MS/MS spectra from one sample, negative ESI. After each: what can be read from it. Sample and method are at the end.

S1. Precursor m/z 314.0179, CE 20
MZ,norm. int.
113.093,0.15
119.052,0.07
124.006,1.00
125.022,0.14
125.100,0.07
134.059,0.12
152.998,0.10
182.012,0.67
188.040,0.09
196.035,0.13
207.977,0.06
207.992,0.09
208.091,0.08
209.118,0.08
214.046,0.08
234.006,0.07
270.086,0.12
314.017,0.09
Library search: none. Formula: undetermined. tR 41 s.

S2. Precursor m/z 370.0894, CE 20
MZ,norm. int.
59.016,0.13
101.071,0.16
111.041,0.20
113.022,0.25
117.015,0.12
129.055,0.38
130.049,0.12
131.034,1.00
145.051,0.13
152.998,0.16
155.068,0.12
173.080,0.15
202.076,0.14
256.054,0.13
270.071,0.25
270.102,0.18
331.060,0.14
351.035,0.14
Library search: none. Formula: undetermined. tR 42 s.

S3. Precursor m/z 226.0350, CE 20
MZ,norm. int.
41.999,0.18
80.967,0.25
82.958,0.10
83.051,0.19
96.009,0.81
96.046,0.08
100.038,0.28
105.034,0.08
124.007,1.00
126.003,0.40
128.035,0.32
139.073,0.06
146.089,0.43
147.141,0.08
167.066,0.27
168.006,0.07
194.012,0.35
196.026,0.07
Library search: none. Formula: undetermined. The spectrum may be mixed. tR 42 s.

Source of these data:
Organism listed for the study: Mesocricetus auratus
Mass spectrometer: Agilent 6545 QTOF
Sample: material: Brain; chromatography: Reversed phase; Agilent InfinityLab Poroshell 120 EC-C18 (100 x 3mm,2.7um)
Data set: Advanced Lipidomics Using UHPLC-ESI-QTOF-MS/MS Reveals Novel Lipids in Hibernating Syrian Hamsters
